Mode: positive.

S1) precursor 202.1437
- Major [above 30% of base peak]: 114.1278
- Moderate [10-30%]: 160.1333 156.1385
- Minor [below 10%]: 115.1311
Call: [M+H]+ of C10H19NO3, probably N-Acetylaminooctanoic acid, CCCCCCC(NC(C)=O)C(=O)O. Class: Carboxylic acids and derivatives. Retention time: 230 s.
Peak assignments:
  114.1278 C7H16N+ loss of C3H4O3
  156.1385 C9H18NO+ loss of CH2O2
  160.1333 C8H18NO2+ loss of C2H2O
Chance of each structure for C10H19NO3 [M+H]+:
  0.73 N-Acetylaminooctanoic acid, CCCCCCC(NC(C)=O)C(=O)O
  0.27 other

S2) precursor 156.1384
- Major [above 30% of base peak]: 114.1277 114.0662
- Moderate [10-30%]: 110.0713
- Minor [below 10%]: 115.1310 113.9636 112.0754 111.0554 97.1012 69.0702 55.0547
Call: Ion formula probably C9H18NO+. Possibly formed in the source. Retention time: 230 s.
Peak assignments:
  55.0547 C4H7+
  69.0702 C5H9+ loss of C4H9NO
  97.1012 C7H13+ loss of C2H5NO
  114.1277 C7H16N+ loss of C2H2O

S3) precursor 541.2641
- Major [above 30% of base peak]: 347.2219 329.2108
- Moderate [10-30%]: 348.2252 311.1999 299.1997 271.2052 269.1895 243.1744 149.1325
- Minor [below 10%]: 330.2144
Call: Tentatively CC12CCC(OC3OC(C(=O)O)C(O)C(O)C3O)CC1CCC1C2C(=O)CC2(C)C1CCC2(O)C(=O)CO or a related isomer (C27H40O11, [M+H]+). Class: Steroids and steroid derivatives. Retention time: 231 s.
Peak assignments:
  149.1325 C11H17+
  243.1744 C17H23O+
  269.1895 C19H25O+
  271.2052 C19H27O+
  299.1997 C20H27O2+
  311.1999 C21H27O2+
  329.2108 C21H29O3+
  347.2219 C21H31O4+
Chance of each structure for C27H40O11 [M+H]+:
  0.33 CC12CCC(OC3OC(C(=O)O)C(O)C(O)C3O)CC1CCC1C2C(=O)CC2(C)C1CCC2(O)C(=O)CO
  0.23 CC12CCC(O)CC1CCC1C2C(=O)CC2(C)C1CCC2(O)C(=O)COC1OC(C(=O)O)C(O)C(O)C1O
  0.44 other

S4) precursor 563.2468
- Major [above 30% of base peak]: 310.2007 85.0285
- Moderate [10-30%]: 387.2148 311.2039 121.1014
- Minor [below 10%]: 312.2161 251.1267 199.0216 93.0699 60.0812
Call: Ion formula probably C27H40NaO11+. Retention time: 231 s.
Peak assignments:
  85.0285 C4H5O2+
  93.0699 C7H9+
  121.1014 C9H13+
  199.0216 C6H8NaO6+
  251.1267 C14H19O4+
  387.2148 C21H32NaO5+

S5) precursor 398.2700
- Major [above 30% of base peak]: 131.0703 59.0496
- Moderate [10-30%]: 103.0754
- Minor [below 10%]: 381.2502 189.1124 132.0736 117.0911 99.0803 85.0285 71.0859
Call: Fragments with one fitting formula: 131.0703 C6H11O3+, 117.0911 C6H13O2+, 103.0754 C5H11O2+, 59.0496 C3H7O+. Tentative formulas, best first: C25H36NO3+ (score 0.37, explains 89%). Retention time: 232 s.

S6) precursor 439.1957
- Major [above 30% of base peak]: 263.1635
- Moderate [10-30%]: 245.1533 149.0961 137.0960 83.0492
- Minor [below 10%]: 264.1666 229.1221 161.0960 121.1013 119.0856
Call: Neutral losses: C6H8O6 to 263.1635. Tentative formulas, best first: C22H31O9+ (score 0.85, explains 96%). If right, neutral C22H30O9, [M+H]+. Under C22H31O9+: main product ions: 263.1635 C16H23O3+, 245.1533 C16H21O2+, 229.1221 C15H17O2+, 161.0960 C11H13O+, 149.0961 C10H13O+, 137.0960 C9H13O+, 121.1013 C9H13+, 119.0856 C9H11+, 83.0492 C5H7O+. Retention time: 234 s.

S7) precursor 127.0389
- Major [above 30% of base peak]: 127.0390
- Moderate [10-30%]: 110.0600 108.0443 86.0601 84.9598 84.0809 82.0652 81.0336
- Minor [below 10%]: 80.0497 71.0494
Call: Neutral losses: CH2O2 to 81.0336. Fragments with one fitting formula: 81.0336 C5H5O+, 71.0494 C4H7O+. Retention time: 235 s.

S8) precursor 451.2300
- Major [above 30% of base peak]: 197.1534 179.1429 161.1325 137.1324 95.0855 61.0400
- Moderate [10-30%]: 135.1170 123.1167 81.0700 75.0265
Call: Fragments with one fitting formula: 161.1325 C12H17+, 137.1324 C10H17+, 135.1170 C10H15+, 123.1167 C9H15+, 95.0855 C7H11+, 81.0700 C6H9+. Retention time: 235 s.

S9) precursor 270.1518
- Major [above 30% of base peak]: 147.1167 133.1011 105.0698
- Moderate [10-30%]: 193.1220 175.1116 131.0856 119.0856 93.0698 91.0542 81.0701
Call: Ion formula probably C14H24NO2S+. This ion alone may not settle the call. Retention time: 236 s.
Peak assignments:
  81.0701 C6H9+
  91.0542 C7H7+
  93.0698 C7H9+
  105.0698 C8H9+
  119.0856 C9H11+
  131.0856 C10H11+
  133.1011 C10H13+
  147.1167 C11H15+
  175.1116 C12H15O+ loss of C2H9NOS
  193.1220 C12H17O2+ loss of C2H7NS

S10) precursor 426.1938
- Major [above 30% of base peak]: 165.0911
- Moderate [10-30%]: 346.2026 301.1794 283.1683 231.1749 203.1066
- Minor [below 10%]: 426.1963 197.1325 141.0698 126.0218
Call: Ion C21H32NO6S+, likely [M+H]+ of C21H31NO6S; structure open. Retention time: 236 s.
Peak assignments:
  126.0218 C2H8NO3S+
  141.0698 C11H9+
  165.0911 C10H13O2+
  197.1325 C15H17+
  203.1066 C13H15O2+
  231.1749 C16H23O+
  283.1683 C19H23O2+
  301.1794 C19H25O3+
  346.2026 C20H28NO4+ loss of CH4O2S
  426.1963 precursor

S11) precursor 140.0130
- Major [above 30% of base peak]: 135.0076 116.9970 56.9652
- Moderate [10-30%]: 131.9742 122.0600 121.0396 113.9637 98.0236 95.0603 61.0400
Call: Not annotated. Retention time: 236 s.

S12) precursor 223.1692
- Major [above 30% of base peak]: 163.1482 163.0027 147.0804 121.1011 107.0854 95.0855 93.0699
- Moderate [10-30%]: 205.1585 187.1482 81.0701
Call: Ion C14H23O2+, likely [M+H]+ of C14H22O2; structure open. Retention time: 236 s.
Peak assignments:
  81.0701 C6H9+
  93.0699 C7H9+
  95.0855 C7H11+
  107.0854 C8H11+
  121.1011 C9H13+
  163.1482 C12H19+ loss of C2H4O2
  187.1482 C14H19+ loss of 2 H2O
  205.1585 C14H21O+ loss of H2O

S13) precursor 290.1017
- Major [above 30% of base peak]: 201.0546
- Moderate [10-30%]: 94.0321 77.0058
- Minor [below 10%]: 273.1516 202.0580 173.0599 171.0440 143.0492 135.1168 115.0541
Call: Ion formula probably C15H16NO5+. Class: Carboxylic acids and derivatives. Retention time: 237 s.
Peak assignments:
  115.0541 C9H7+
  143.0492 C10H7O+
  171.0440 C11H7O2+
  201.0546 C12H9O3+ loss of C3H7NO2

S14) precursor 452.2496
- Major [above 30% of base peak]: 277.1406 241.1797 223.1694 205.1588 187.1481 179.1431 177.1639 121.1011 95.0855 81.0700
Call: Ion C20H38NO10+, likely [M+NH4]+ of C20H34O10; structure open. This scan alone may not settle the call. Retention time: 238 s.
Peak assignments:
  81.0700 C6H9+
  95.0855 C7H11+
  121.1011 C9H13+
  177.1639 C13H21+
  179.1431 C12H19O+
  187.1481 C14H19+
  205.1588 C14H21O+
  223.1694 C14H23O2+
  241.1797 C14H25O3+

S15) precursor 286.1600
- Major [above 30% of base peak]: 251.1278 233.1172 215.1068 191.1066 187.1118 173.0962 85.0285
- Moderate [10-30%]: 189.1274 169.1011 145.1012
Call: Fragments with one fitting formula: 85.0285 C4H5O2+. Retention time: 239 s.

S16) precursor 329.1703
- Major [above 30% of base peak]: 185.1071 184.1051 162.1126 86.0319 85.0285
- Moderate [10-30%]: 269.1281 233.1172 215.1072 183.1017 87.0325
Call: Fragments with one fitting formula: 162.1126 C7H16NO3+, 85.0285 C4H5O2+. Tentative formulas, best first: C15H25N2O6+ (score 0.14, explains 69%). Retention time: 239 s.

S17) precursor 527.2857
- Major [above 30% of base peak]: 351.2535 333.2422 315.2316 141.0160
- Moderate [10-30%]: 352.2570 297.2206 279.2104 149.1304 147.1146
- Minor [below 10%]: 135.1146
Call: Ion formula probably C27H43O10+. Class: Steroids and steroid derivatives. This scan alone may not settle the call. Retention time: 239 s.
Peak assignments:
  279.2104 C21H27+
  297.2206 C21H29O+
  315.2316 C21H31O2+
  333.2422 C21H33O3+
  351.2535 C21H35O4+

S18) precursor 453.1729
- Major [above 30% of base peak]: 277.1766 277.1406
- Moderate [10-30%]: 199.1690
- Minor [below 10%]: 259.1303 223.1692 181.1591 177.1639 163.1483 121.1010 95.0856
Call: Ion formula probably C22H29O10+. This scan alone may not settle the call. Much of the strong signal is not assigned to this ion. Retention time: 240 s.

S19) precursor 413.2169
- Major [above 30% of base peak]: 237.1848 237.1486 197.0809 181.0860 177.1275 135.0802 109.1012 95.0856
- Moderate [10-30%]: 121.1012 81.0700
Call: Ion C21H33O8+, likely [M+H]+ of C21H32O8; structure open. Retention time: 241 s.
Peak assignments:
  81.0700 C6H9+
  95.0856 C7H11+
  109.1012 C8H13+
  121.1012 C9H13+
  135.0802 C9H11O+
  177.1275 C12H17O+
  181.0860 C10H13O3+
  197.0809 C10H13O4+
  237.1486 C14H21O3+
  237.1848 C15H25O2+

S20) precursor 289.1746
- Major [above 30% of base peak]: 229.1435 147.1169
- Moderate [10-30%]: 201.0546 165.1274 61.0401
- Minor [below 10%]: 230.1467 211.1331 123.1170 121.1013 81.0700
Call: Fragments with one fitting formula: 147.1169 C11H15+, 123.1170 C9H15+, 121.1013 C9H13+, 81.0700 C6H9+. Tentative formulas, best first: C13H25N2O5+ (score 0.14, explains 89%). Retention time: 242 s.

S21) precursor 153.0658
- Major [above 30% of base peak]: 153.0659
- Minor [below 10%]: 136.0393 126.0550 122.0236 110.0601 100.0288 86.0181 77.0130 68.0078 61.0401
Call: [M+H]+ of C7H8N2O2, probably N1-Methyl-2-pyridone-5-carboxamide, Cn1cc(C(N)=O)ccc1=O. Retention time: 242 s.
Peak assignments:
  77.0130 C4HN2+ loss of C3H8O2
  110.0601 C6H8NO+ loss of HNCO
  122.0236 C6H4NO2+ loss of CH5N
  126.0550 C6H8NO2+ loss of HCN
  136.0393 C7H6NO2+ loss of NH3
  153.0659 precursor
Chance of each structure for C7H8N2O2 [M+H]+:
  0.86 N1-Methyl-2-pyridone-5-carboxamide, Cn1cc(C(N)=O)ccc1=O
  0.14 other

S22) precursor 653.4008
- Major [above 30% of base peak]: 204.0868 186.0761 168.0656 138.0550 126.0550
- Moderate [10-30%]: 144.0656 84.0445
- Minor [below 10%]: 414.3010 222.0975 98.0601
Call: Tentatively CC(=O)NC1C(OC2CCC3(C)C(C2)CC(O)C2C3CCC3(C)C(C(C)CCC(=O)NCC(=O)O)CCC23)OC(CO)C(O)C1O or a related isomer (C34H56N2O10, [M+H]+). Class: Steroids and steroid derivatives. Retention time: 243 s.
Peak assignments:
  84.0445 C4H6NO+
  98.0601 C5H8NO+
  126.0550 C6H8NO2+
  138.0550 C7H8NO2+
  144.0656 C6H10NO3+
  168.0656 C8H10NO3+
  186.0761 C8H12NO4+
  204.0868 C8H14NO5+
  222.0975 C8H16NO6+
  414.3010 C26H40NO3+
Chance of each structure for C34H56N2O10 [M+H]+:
  0.30 CC(=O)NC1C(OC2CC3CC(O)CCC3(C)C3CCC4(C)C(C(C)CCC(=O)NCC(=O)O)CCC4C23)OC(CO)C(O)C1O
  0.20 CC(=O)NC1C(OC2CCC3(C)C(C2)CC(O)C2C3CCC3(C)C(C(C)CCC(=O)NCC(=O)O)CCC23)OC(CO)C(O)C1O
  0.50 other

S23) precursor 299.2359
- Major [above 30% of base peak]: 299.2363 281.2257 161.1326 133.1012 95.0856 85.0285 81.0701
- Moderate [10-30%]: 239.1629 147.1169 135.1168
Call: Tentatively pregnenolone, CC(=O)C1CCC2C3CC=C4CC(O)CCC4(C)C3CCC12C (C21H32O2, [M+H-H2O]+). Class: Steroids and steroid derivatives. Retention time: 243 s.
Peak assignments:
  81.0701 C6H9+
  95.0856 C7H11+
  133.1012 C10H13+
  135.1168 C10H15+
  147.1169 C11H15+
  161.1326 C12H17+
  281.2257 C21H29+ loss of H2O
  299.2363 precursor
Chance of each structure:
  0.65 pregnenolone, CC(=O)C1CCC2C3CC=C4CC(O)CCC4(C)C3CCC12C as [M+H-H2O]+
  0.16 CC(=O)C1CCC2C3C=CC4=CCCCC4(C)C3CCC12C as [M+H]+
  0.19 other

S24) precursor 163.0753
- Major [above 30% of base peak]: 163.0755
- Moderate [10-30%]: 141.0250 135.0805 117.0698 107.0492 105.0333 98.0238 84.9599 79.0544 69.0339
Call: Neutral losses: CO to 135.0805, CH2O2 to 117.0698. Fragments with one fitting formula: 135.0805 C9H11O+, 117.0698 C9H9+, 107.0492 C7H7O+, 79.0544 C6H7+, 69.0339 C4H5O+. Retention time: 244 s.

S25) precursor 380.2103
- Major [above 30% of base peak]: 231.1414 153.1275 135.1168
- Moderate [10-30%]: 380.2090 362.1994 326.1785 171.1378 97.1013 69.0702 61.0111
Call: Ion formula probably C17H34NO6S+. Retention time: 244 s.
Peak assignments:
  61.0111 C2H5S+
  69.0702 C5H9+
  97.1013 C7H13+
  135.1168 C10H15+
  153.1275 C10H17O+
  171.1378 C10H19O2+
  231.1414 C12H23O2S+
  326.1785 C17H28NO3S+ loss of 3 H2O
  362.1994 C17H32NO5S+ loss of H2O
  380.2090 precursor

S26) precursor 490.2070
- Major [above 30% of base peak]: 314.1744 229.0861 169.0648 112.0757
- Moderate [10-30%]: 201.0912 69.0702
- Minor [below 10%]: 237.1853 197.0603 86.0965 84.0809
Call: Ion C25H32NO9+, likely [M+H]+ of C25H31NO9; structure open. Retention time: 244 s.
Peak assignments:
  69.0702 C5H9+
  84.0809 C5H10N+
  86.0965 C5H12N+
  112.0757 C6H10NO+
  169.0648 C12H9O+
  197.0603 C13H9O2+
  201.0912 C13H13O2+
  229.0861 C14H13O3+
  237.1853 C15H25O2+
  314.1744 C19H24NO3+
Chance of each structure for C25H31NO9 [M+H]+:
  0.15 COc1cc(C=CC=CC=CC(=O)N2CCCCC2)ccc1OC1OC(C(=O)O)C(O)C(O)C1O (in silico)
  0.85 other

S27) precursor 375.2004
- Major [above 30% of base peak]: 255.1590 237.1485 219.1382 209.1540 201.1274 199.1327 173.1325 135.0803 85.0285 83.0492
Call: Ion C18H31O8+, likely [M+H]+ of C18H30O8; structure open. Retention time: 245 s.
Peak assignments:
  83.0492 C5H7O+
  85.0285 C4H5O2+
  135.0803 C9H11O+
  173.1325 C13H17+
  199.1327 C11H19O3+
  201.1274 C14H17O+
  209.1540 C13H21O2+
  237.1485 C14H21O3+
  255.1590 C14H23O4+

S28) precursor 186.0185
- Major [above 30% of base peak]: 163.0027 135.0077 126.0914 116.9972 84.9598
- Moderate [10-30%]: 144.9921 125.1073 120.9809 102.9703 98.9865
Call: Unassigned. Retention time: 245 s.

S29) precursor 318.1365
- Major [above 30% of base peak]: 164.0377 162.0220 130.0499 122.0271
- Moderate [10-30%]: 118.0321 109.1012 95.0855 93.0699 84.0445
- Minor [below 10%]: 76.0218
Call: Ion formula probably C14H24NO5S+. Retention time: 245 s.
Peak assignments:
  76.0218 C2H6NS+
  84.0445 C4H6NO+
  93.0699 C7H9+
  95.0855 C7H11+
  109.1012 C8H13+
  118.0321 C4H8NOS+
  122.0271 C3H8NO2S+
  130.0499 C5H8NO3+
  162.0220 C5H8NO3S+
  164.0377 C5H10NO3S+

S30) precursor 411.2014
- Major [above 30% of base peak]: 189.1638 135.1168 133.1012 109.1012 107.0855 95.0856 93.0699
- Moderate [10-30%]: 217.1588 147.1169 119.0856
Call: Ion formula probably C21H31O8+. Retention time: 246 s.
Peak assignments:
  93.0699 C7H9+
  95.0856 C7H11+
  107.0855 C8H11+
  109.1012 C8H13+
  119.0856 C9H11+
  133.1012 C10H13+
  135.1168 C10H15+
  147.1169 C11H15+
  189.1638 C14H21+
  217.1588 C15H21O+

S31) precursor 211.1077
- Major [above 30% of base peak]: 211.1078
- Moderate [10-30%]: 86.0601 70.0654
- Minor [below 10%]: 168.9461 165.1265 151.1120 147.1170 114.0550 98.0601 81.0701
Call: Tentatively Cyclic-Pro-hyp, O=C1C2CC(O)CN2C(=O)C2CCCN12 or a related isomer (C10H14N2O3, [M+H]+). Class: Carboxylic acids and derivatives. Retention time: 246 s.
Peak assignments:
  70.0654 C4H8N+
  81.0701 C6H9+
  86.0601 C4H8NO+
  98.0601 C5H8NO+
  114.0550 C5H8NO2+ loss of C5H7NO
  211.1078 precursor
Chance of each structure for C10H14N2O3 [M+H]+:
  0.59 Cyclic-Pro-hyp, O=C1C2CC(O)CN2C(=O)C2CCCN12
  0.41 other

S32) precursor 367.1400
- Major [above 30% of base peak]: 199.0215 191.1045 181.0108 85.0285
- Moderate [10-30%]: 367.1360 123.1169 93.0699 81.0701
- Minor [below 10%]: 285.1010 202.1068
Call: Fragments with one fitting formula: 123.1169 C9H15+, 93.0699 C7H9+, 85.0285 C4H5O2+, 81.0701 C6H9+. Retention time: 248 s.

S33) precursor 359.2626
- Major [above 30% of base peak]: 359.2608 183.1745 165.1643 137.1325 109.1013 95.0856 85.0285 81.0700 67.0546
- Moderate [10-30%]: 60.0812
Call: Fragments with one fitting formula: 165.1643 C12H21+, 137.1325 C10H17+, 109.1013 C8H13+, 95.0856 C7H11+, 85.0285 C4H5O2+, 81.0700 C6H9+, 67.0546 C5H7+, 60.0812 C3H10N+. Often a marker: 85.0285 (the acylcarnitine marker); isomers are possible. Retention time: 249 s.

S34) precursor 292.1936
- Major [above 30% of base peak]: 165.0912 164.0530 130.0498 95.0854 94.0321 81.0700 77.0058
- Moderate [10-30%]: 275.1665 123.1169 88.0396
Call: Neutral losses: NH3 to 275.1665. Fragments with one fitting formula: 88.0396 C3H6NO2+, 81.0700 C6H9+. Retention time: 249 s.

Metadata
Species: Homo sapiens
Instrument: Q Exactive
Preparation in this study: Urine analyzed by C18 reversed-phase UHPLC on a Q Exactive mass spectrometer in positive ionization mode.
Run details: clinical group: type 1 diabetes; method: C18 RP-UHPLC positive mode, Q Exactive; material: urine
Data set: SEED Grants - - Urine
Repository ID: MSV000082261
